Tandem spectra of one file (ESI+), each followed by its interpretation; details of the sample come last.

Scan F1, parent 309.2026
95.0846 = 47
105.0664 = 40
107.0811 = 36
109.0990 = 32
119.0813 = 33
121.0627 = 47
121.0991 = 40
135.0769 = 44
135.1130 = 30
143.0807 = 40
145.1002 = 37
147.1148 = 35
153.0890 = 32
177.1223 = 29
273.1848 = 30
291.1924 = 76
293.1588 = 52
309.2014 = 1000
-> Neutral losses: H2O to 291.1924. Low-mass fragments fit 135.1130 C5H15N2O2+, 119.0813 C4H11N2O2+, 107.0811 C3H11N2O2+, 95.0846 C7H11+. Formula: undetermined. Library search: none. tR 3.8 min.

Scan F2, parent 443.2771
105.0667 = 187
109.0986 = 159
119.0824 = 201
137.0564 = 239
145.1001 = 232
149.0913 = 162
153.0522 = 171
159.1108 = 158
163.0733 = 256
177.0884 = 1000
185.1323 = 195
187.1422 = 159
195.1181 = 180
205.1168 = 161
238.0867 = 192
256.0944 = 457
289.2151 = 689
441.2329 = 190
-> Best ion formula, uncertain: C27H39O5+. This scan alone may not settle the call. Some main peaks are unassigned, so the spectrum may be mixed. tR 3.8 min.

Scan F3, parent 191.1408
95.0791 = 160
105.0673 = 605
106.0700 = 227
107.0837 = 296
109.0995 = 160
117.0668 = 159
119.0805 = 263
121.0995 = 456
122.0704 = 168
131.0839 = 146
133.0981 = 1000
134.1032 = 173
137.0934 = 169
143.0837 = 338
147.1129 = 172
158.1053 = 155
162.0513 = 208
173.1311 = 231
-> Best ion formula, uncertain: C11H20NaO+. Another ion of the same compound would help confirm this. Estimated probability 0.65. tR 3.8 min.
Assigned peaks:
- 137.0934 C7H14NaO+ (C4H6 lost)

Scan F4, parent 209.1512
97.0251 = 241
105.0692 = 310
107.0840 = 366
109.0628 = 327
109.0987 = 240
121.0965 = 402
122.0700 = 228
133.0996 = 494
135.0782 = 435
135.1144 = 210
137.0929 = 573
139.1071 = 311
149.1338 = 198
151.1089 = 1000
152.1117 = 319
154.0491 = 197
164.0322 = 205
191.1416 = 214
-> Best ion formula, uncertain: C11H22NaO2+. Estimated probability 0.73. tR 3.8 min.
Assigned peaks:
- 151.1089 C8H16NaO+ (C3H6O lost)
- 137.0929 C7H14NaO+ (C4H8O lost)
- 135.0782 C7H12NaO+ (C4H10O lost)
- 109.0628 C5H10NaO+ (C6H12O lost)
- 97.0251 C3H6NaO2+ (C8H16 lost)
Structure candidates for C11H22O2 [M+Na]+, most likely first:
- Isobutyl heptanoate, CCCCCCC(=O)OCC(C)C: 0.10
- Heptyl butyrate, CCCCCCCOC(=O)CCC: 0.07
- something else: 0.83

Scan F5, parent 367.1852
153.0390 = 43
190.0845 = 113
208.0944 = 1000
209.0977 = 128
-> C18H27N2O6+; most likely C18H26N2O6 as [M+H]+. No structure assigned. This scan alone may not settle the call. Estimated probability 0.76. tR 3.9 min.
Assigned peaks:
- 153.0390 C4H9O6+

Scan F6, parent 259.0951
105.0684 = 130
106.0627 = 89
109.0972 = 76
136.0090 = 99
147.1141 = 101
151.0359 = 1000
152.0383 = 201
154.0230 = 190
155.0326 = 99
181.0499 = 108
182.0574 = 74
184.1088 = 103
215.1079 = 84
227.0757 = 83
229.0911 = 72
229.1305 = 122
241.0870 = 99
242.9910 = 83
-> Best ion formula, uncertain: C15H15O4+. This scan alone may not settle the call. Some main peaks are unassigned, so the spectrum may be mixed. tR 3.9 min.

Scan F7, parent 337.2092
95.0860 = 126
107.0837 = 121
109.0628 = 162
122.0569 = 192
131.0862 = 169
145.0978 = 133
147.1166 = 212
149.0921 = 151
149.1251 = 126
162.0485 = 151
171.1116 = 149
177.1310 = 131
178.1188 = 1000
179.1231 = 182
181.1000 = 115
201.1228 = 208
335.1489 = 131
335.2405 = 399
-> Best ion formula, uncertain: C16H30N2NaO4+. This scan alone may not settle the call. Estimated probability 0.81. tR 4.0 min.
Assigned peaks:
- 201.1228 C9H17N2O3+ (C7H13NaO lost)
- 181.1000 C14H13+ (C2H17N2NaO4 lost)
- 149.0921 C5H13N2O3+ (C11H17NaO lost)
- 147.1166 C11H15+ (C5H15N2NaO4 lost)
- 131.0862 C10H11+
- 122.0569 C5H9NNaO+
- 109.0628 C5H10NaO+
- 95.0860 C7H11+

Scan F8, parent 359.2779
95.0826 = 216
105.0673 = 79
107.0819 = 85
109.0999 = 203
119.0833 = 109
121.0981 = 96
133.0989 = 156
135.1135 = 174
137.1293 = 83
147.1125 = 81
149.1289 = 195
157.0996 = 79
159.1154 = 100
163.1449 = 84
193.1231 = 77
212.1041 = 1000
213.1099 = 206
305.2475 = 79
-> Composition C20H39O5+; not identified further. This scan alone may not settle the call. Some main peaks are unassigned, so the spectrum may be mixed. tR 4.0 min.

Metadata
Source: Atta texana
MS platform: maXis
Extract: dichloromethane-methanol (2:1)
Material: fungus garden
Setting: fungus garden layer A
Method: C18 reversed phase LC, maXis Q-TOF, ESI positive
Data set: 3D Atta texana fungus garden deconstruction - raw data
